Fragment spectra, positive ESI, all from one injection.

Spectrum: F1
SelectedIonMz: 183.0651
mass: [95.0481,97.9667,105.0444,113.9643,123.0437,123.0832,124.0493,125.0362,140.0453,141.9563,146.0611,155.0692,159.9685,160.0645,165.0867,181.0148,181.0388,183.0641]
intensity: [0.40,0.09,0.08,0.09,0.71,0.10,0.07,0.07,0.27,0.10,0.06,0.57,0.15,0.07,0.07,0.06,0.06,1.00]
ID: Neutral losses: CO to 155.0692, C2H4O2 to 123.0437. Tentatively Syringaldehyde, COc1cc(C=O)cc(OC)c1O (C9H10O4, [M+H]+). This scan alone may not settle the call. Confidence 0.66. Observed at 2.4 min.
Ranked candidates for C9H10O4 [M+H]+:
- 0.66 Syringaldehyde, COc1cc(C=O)cc(OC)c1O
- 0.34 not listed

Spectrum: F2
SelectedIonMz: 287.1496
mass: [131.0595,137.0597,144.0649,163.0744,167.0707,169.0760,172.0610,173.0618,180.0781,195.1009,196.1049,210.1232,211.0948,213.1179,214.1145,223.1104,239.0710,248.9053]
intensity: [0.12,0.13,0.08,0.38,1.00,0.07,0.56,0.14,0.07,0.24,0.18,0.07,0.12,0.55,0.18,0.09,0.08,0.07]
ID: The ion is C14H23O6+. This scan alone may not settle the call. Some main peaks are unassigned, so the spectrum may be mixed. Observed at 2.3 min.

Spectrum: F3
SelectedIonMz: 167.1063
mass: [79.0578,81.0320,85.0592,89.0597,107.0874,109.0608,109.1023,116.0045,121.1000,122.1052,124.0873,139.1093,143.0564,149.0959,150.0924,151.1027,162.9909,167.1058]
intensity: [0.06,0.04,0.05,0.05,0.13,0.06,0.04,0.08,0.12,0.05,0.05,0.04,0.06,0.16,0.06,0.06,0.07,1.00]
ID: Neutral losses: H2O to 149.0959, CH2O2 to 121.1000, C6H6 to 89.0597. Likely formula C10H14O2 ([M+H]+, ion C10H15O2+). Observed at 2.5 min.

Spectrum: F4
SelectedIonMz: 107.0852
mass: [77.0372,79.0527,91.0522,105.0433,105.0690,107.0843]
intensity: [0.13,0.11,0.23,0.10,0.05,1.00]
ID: Neutral losses: C2H4 to 79.0527. The ion is C8H11+. Observed at 2.4 min.

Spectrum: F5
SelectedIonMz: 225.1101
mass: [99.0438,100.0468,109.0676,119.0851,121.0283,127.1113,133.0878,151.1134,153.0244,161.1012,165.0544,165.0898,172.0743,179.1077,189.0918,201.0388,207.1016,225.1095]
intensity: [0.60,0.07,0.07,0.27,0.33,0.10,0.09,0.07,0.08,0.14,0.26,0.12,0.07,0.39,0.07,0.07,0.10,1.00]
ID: Neutral losses: C2H4O2 to 165.0898. Tentative composition C10H18NaO4+. This scan alone may not settle the call. Observed at 2.5 min.

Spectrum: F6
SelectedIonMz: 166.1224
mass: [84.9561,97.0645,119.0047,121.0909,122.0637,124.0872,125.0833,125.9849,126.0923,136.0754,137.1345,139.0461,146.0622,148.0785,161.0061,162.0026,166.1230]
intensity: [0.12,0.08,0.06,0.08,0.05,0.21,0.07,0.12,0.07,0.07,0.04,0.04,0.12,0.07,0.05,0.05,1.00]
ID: Assigned ions: 136.0754 C8H10NO+, 97.0645 C6H9O+. Tentative composition C10H16NO+. Observed at 2.4 min.

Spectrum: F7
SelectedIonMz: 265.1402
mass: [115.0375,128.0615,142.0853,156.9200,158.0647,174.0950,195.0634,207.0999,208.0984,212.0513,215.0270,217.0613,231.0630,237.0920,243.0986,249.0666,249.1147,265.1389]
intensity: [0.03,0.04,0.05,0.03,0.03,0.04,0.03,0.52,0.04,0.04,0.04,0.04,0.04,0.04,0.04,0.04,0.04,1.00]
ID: Tentative composition C13H22NaO4+. This scan alone may not settle the call. Confidence 0.81. Observed at 2.5 min.

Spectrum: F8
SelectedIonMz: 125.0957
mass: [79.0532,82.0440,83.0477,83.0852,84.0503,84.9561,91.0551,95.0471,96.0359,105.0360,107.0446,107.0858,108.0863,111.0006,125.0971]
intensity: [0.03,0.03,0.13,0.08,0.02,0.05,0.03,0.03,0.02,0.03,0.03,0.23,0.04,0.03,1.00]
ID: Neutral losses: H2O to 107.0858, C2H2O to 83.0852, C3H6 to 83.0477, C2H6O to 79.0532. The ion is C8H13O+. This scan alone may not settle the call. Observed at 2.4 min.

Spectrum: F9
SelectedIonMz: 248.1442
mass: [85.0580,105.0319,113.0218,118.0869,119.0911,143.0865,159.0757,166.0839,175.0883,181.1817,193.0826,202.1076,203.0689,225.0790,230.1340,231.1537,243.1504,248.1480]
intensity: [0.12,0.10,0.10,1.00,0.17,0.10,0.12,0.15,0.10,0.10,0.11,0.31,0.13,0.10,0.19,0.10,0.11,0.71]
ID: Neutral losses: H2O to 230.1340. Fragments with one fitting formula: 118.0869 C5H12NO2+. Formula: undetermined. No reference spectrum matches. Observed at 2.4 min.

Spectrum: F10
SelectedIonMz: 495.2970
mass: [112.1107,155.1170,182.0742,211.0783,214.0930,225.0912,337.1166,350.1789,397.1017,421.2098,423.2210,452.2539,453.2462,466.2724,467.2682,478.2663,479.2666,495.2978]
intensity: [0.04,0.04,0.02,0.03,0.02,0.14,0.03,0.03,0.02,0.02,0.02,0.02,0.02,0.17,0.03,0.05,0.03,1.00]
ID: The ion is C28H39N4O4+. This scan alone may not settle the call. Observed at 2.3 min.

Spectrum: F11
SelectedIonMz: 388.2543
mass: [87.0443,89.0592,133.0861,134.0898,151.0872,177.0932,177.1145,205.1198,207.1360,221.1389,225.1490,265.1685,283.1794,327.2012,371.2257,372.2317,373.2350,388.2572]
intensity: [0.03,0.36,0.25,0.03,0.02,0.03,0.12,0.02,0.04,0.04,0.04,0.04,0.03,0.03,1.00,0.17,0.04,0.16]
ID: Likely Octaethylene glycol, OCCOCCOCCOCCOCCOCCOCCOCCO (C16H34O9, [M+NH4]+). Class: Organooxygen compounds. Confidence 0.88. Observed at 2.3 min.
Ranked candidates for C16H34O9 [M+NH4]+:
- 0.88 Octaethylene glycol, OCCOCCOCCOCCOCCOCCOCCOCCO
- 0.12 not listed

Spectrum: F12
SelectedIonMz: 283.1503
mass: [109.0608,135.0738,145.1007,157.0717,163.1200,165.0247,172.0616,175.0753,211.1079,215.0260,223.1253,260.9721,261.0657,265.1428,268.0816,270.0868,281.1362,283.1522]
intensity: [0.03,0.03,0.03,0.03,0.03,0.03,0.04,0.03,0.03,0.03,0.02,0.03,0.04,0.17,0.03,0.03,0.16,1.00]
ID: Fragments with one fitting formula: 145.1007 C11H13+. Formula: undetermined. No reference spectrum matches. Observed at 2.3 min.

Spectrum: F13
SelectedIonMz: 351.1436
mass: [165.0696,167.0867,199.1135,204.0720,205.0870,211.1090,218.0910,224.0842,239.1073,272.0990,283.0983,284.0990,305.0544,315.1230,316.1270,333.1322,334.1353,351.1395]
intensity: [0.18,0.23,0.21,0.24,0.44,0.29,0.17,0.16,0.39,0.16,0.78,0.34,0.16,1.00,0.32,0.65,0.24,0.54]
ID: Neutral losses: H2O to 333.1322, 2 H2O to 315.1230. Formula: undetermined. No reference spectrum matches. Observed at 2.3 min.

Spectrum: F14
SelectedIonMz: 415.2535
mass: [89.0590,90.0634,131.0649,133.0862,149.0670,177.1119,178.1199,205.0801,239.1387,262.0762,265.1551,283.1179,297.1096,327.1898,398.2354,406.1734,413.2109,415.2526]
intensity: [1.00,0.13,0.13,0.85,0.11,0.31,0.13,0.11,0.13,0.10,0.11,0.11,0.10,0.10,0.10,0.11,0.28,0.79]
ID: Likely Nonaethylene glycol, OCCOCCOCCOCCOCCOCCOCCOCCOCCO (C18H38O10, [M+H]+). Confidence 0.80. Observed at 2.4 min.
Ranked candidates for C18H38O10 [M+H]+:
- 0.80 Nonaethylene glycol, OCCOCCOCCOCCOCCOCCOCCOCCOCCO
- 0.05 OCCOCCOCCOCC(COCCO)COCCOCCOCCO
- 0.04 COCOCOCCCOCOCCCOCOCCCOCCOCCO
- 0.11 not listed

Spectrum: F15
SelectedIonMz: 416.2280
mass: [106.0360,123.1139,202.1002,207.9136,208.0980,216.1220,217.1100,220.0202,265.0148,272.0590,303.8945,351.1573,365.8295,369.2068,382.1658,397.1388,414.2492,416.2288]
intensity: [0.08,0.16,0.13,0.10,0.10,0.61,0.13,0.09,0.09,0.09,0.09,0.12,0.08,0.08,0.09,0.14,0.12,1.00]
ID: The ion is C20H34NO8+. This scan alone may not settle the call. Observed at 2.4 min.

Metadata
Species: Homo sapiens
Mass spectrometer: maXis
Sample metadata: material: feces
Dataset: Danone fermentation study
